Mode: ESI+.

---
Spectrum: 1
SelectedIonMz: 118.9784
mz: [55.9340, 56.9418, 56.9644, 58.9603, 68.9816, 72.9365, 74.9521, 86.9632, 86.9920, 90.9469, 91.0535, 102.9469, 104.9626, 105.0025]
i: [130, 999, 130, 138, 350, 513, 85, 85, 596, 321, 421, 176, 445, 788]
Likely iron adduct ion: FeC2H7O2+. Elutes at 590 s.

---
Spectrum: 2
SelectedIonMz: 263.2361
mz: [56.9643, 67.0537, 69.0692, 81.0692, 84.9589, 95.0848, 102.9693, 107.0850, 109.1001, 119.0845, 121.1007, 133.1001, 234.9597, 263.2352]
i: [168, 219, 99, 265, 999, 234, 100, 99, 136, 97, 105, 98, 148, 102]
The ion is C18H31O+. Much of the strong signal is not assigned to this ion. Elutes at 585 s.

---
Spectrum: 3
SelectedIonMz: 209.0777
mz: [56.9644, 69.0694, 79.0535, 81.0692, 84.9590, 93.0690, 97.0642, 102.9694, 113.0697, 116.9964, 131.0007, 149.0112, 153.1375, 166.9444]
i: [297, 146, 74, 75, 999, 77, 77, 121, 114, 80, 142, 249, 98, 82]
Low-mass fragments fit 113.0697 C5H9N2O+, 97.0642 C6H9O+, 93.0690 C7H9+, 81.0692 C6H9+, 79.0535 C6H7+, 69.0694 C5H9+. No formula scored well. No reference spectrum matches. Elutes at 582 s.

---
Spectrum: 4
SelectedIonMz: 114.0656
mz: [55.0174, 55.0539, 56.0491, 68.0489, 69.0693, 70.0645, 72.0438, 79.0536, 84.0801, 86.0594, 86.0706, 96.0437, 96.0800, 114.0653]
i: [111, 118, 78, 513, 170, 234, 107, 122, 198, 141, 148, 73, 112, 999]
Likely formula C4H7N3O ([M+H]+, ion C4H8N3O+). Elutes at 586 s.

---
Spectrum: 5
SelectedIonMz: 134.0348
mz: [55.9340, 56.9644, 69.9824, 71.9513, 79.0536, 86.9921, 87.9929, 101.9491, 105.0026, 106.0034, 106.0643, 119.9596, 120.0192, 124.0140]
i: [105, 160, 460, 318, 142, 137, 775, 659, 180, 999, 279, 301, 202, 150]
Mass differences fit C2H4 to 106.0034, C2H6O to 87.9929. Low-mass fragments fit 79.0536 C6H7+. No formula scored well. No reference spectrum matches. Elutes at 579 s.

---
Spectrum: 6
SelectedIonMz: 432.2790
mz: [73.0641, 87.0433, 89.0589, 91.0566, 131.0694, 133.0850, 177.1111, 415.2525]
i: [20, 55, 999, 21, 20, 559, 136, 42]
assignment: [null, "C4H7O2+", "C4H9O2+ (piece *CCOCCO)", null, null, "C6H13O3+ (piece *CCOCCOCCO)", "C8H17O4+ (piece *CCOCCOCCOCCO)", null]
Likely Nonaethylene glycol, OCCOCCOCCOCCOCCOCCOCCOCCOCCO (C18H38O10, [M+NH4]+). Class: Organooxygen compounds. Elutes at 586 s.
Candidates for C18H38O10 [M+NH4]+, with the chance of each: Nonaethylene glycol, OCCOCCOCCOCCOCCOCCOCCOCCOCCO 88%; other 12%

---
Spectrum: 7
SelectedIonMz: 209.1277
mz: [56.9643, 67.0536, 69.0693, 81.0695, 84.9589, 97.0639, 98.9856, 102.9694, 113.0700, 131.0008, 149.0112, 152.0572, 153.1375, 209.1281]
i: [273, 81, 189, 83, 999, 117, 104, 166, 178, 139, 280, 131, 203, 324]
Ion formula probably C11H17N2O2+. Much of the strong signal is not assigned to this ion. Elutes at 584 s.

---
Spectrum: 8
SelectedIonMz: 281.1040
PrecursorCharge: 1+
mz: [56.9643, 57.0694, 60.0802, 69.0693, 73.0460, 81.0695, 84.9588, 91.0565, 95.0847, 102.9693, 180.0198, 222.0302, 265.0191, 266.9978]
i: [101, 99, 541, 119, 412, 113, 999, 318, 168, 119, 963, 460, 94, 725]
Mass differences fit C3H9N to 222.0302. Low-mass fragments fit 95.0847 C7H11+, 81.0695 C6H9+, 69.0693 C5H9+, 60.0802 C3H10N+, 57.0694 C4H9+. No formula scored well. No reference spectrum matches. Elutes at 589 s.

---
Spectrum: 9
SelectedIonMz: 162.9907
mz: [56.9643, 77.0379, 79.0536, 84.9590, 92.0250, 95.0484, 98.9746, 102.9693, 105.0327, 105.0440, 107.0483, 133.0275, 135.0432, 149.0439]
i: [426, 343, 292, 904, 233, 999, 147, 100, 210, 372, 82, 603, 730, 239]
Likely calcium adduct ion: CaC3H7O5+. Elutes at 591 s.

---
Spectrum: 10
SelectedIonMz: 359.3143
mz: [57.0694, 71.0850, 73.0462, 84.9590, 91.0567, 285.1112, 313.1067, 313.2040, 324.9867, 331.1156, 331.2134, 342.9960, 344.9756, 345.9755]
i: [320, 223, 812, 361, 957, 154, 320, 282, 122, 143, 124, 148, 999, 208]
The ion is C21H43O4+. Much of the strong signal is not assigned to this ion. Elutes at 590 s.

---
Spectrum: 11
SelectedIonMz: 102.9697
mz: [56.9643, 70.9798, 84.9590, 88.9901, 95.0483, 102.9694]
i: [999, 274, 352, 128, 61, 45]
Likely calcium adduct ion: CaCH3O3+. Elutes at 589 s.

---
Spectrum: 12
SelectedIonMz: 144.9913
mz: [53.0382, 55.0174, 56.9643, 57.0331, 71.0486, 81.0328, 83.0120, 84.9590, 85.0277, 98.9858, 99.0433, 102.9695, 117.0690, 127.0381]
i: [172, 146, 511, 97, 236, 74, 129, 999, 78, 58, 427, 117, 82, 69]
Low-mass fragments fit 83.0120 C4H3O2+. No formula scored well. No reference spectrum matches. Elutes at 579 s.

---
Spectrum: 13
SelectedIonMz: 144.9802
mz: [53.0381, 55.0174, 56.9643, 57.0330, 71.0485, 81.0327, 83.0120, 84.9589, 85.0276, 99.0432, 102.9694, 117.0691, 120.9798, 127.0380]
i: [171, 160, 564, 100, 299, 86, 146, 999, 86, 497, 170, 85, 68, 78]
Mass differences fit C2H2O to 102.9694, C2H4O2 to 84.9589. Low-mass fragments fit 83.0120 C4H3O2+. No formula scored well. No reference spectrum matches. Elutes at 580 s.

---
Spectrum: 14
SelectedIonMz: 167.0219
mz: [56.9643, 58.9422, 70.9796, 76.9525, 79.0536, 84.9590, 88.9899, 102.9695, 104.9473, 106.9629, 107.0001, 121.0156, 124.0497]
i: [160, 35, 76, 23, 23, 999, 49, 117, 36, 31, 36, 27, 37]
Reads as inorganic or metal-containing ion. Elutes at 591 s.

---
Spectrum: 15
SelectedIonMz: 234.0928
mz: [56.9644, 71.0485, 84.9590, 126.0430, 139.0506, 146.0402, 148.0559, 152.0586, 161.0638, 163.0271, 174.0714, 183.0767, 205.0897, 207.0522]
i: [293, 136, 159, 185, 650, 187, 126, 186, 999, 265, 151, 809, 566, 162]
Mass differences fit C2H4O2 to 174.0714. Low-mass fragments fit 71.0485 C4H7O+. No formula scored well. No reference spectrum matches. Elutes at 587 s.

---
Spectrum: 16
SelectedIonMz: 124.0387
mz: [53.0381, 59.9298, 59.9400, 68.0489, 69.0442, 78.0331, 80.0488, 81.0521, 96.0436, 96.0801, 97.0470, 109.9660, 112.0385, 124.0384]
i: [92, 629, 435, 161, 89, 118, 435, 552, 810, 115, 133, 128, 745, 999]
assignment: ["C4H5+ (C2HNO2 lost)", null, null, "C4H6N+ (C2O2 lost)", null, "C5H4N+ (CH2O2 lost)", "C5H6N+ (CO2 lost)", null, "C5H6NO+ (CO lost)", null, null, null, null, "precursor"]
Likely formula C6H5NO2 ([M+H]+, ion C6H6NO2+). Elutes at 580 s.
Candidates for C6H5NO2 [M+H]+, with the chance of each: nicotinic acid, O=C(O)c1cccnc1 22%; 5-hydroxypyridine-2-carbaldehyde, O=Cc1ccc(O)cn1 11%; other 67%

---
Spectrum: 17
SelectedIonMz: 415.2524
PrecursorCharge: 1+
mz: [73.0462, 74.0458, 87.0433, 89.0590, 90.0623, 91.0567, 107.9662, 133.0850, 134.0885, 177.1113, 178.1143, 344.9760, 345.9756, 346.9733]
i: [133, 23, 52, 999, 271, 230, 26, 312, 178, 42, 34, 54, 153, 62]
assignment: [null, null, "C4H7O2+", "C4H9O2+", null, null, null, "C6H13O3+", null, "C8H17O4+", null, null, null, null]
[M+H]+ of C18H38O10; best candidate, uncertain: Nonaethylene glycol, OCCOCCOCCOCCOCCOCCOCCOCCOCCO. Elutes at 586 s.
Candidates for C18H38O10 [M+H]+, with the chance of each: Nonaethylene glycol, OCCOCCOCCOCCOCCOCCOCCOCCOCCO 56%; other 44%

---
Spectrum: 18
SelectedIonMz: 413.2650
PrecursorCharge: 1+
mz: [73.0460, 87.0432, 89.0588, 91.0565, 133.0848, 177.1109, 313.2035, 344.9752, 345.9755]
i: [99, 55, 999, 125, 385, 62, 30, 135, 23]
assignment: [null, "C4H7O2+", null, null, null, null, null, null, null]
[M+Na]+ of C24H38O4; a weak lead is Dioctyl Phthalate, CCCCCCCCOC(=O)c1ccccc1C(=O)OCCCCCCCC or something close to it. Class: Benzene and substituted derivatives. This scan alone may not settle the call. Elutes at 585 s.
Candidates for C24H38O4 [M+Na]+, with the chance of each: Dioctyl Phthalate, CCCCCCCCOC(=O)c1ccccc1C(=O)OCCCCCCCC 53%; Diisooctyl phthalate, CC(C)CCCCCOC(=O)c1ccccc1C(=O)OCCCCCC(C)C 12%; other 35%

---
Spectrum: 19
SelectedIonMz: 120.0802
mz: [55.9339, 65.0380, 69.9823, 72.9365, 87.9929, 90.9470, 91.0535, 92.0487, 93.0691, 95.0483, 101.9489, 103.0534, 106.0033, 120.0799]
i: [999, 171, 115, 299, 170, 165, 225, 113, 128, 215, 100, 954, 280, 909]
The ion is C8H10N+. Elutes at 584 s.

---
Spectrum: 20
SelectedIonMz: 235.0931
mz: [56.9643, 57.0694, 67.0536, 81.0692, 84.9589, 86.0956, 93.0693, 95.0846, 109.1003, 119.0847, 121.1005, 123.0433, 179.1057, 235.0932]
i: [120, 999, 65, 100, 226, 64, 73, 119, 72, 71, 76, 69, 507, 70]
assignment: [null, "C4H9+ (C7H7NaO4 lost)", "C5H7+ (C6H9NaO4 lost)", "C6H9+ (C5H7NaO4 lost)", null, null, "C7H9+ (C4H7NaO4 lost)", "C7H11+ (C4H5NaO4 lost)", "C8H13+ (C3H3NaO4 lost)", "C9H11+ (C2H5NaO4 lost)", "C9H13+ (C2H3NaO4 lost)", "C7H7O2+ (C4H9NaO2 lost)", null, "precursor"]
Likely formula C11H16O4 ([M+Na]+, ion C11H16NaO4+). Elutes at 590 s.

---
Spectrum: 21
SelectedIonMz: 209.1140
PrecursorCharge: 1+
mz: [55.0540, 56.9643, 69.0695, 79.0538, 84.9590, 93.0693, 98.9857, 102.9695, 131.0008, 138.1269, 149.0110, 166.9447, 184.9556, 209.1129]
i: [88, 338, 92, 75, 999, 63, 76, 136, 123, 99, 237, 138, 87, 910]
The ion is C10H18NaO3+. Much of the strong signal is not assigned to this ion. Elutes at 580 s.

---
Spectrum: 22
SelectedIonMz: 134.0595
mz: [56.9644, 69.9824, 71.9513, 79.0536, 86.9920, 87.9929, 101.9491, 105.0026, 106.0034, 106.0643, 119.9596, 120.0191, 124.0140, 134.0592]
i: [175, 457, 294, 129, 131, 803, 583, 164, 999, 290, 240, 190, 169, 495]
The ion is C8H8NO+. This ion alone may not settle the call. Much of the strong signal is not assigned to this ion. Elutes at 582 s.

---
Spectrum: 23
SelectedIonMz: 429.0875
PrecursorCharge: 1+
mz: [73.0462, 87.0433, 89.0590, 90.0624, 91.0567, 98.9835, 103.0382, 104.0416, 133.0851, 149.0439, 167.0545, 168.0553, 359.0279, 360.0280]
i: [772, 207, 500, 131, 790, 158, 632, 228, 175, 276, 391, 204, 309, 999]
Reads as siloxane background ion. This scan alone may not settle the call. Elutes at 585 s.

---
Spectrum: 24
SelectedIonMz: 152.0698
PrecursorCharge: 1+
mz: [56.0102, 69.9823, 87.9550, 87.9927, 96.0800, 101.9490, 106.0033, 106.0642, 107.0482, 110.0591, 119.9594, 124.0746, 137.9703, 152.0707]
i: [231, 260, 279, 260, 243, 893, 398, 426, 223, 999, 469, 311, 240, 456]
Mass differences fit CO to 124.0746, C2H2O to 110.0591, CH3NO to 107.0482, CH2O2 to 106.0642. Low-mass fragments fit 124.0746 C7H10NO+, 110.0591 C6H8NO+, 107.0482 C7H7O+, 106.0642 C7H8N+, 96.0800 C6H10N+. No formula scored well. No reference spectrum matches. Elutes at 589 s.

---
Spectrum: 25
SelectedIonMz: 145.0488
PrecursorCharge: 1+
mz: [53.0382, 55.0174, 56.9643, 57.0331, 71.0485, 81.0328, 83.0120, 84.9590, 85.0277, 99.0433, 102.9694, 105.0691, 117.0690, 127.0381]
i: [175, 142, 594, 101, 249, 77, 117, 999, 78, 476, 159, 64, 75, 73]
The ion is C6H9O4+. Much of the strong signal is not assigned to this ion. Elutes at 586 s.

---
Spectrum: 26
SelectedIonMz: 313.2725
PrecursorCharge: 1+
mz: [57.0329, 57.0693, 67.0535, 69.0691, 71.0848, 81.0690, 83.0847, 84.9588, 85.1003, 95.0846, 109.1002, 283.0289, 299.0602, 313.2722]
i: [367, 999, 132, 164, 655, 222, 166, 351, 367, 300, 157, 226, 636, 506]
assignment: ["C3H5O+", "C4H9+", "C5H7+", "C5H9+", "C5H11+", "C6H9+", "C6H11+", null, "C6H13+", "C7H11+", "C8H13+", null, null, "precursor"]
A weak lead: MG 16:0, C19H38O4, [M+H-H2O]+. Elutes at 590 s.

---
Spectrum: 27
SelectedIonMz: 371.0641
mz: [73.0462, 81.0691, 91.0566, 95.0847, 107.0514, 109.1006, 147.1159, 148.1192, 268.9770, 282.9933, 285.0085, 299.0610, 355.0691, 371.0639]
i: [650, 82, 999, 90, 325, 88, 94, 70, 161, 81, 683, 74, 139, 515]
Reads as siloxane background ion. Elutes at 582 s.

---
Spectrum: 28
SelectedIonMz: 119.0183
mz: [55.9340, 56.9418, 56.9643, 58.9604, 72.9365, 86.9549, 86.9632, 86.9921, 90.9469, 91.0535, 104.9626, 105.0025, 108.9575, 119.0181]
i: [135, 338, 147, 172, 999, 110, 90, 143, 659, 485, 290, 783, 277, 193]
Likely magnesium adduct ion: MgC2H7O4+. Elutes at 586 s.

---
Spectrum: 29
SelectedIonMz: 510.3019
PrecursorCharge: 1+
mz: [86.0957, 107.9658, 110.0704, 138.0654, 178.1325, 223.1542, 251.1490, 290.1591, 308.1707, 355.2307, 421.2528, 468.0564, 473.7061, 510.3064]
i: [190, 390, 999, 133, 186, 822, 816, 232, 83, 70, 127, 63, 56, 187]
assignment: ["C5H12N+", null, "C5H8N3+", "C6H8N3O+", "C10H16N3+", "C11H19N4O+", "C12H19N4O2+", "C14H20N5O2+", null, "C17H31N4O4+ (C6H9N3O2 lost)", "C20H33N6O4+ (C3H7NO2 lost)", null, null, null]
[M+H]+ of C23H39N7O6; a weak lead is CC(C)CC(NC(=O)CNC(=O)C(CC(C)C)NC(=O)C(N)Cc1cnc[nH]1)C(=O)NC(C)C(=O)O or something close to it. Class: Polypeptides. Elutes at 589 s.
Candidates for C23H39N7O6 [M+H]+, with the chance of each: CC(C)CC(NC(=O)CNC(=O)C(CC(C)C)NC(=O)C(N)Cc1cnc[nH]1)C(=O)NC(C)C(=O)O 32%; CCC(C)C(NC(=O)C(N)Cc1cnc[nH]1)C(=O)NCC(=O)NC(CC(C)C)C(=O)NC(C)C(=O)O (in silico) 3%; other 65%

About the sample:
Organism or sample type: Homo sapiens
Instrument: Orbitrap Fusion Lumos
Group: suite 1 material B
Material: plasma (NIST RM 8231 suite)
Extract: cold ethanol protein precipitation
Method: C18 HSS T3, positive mode
Project: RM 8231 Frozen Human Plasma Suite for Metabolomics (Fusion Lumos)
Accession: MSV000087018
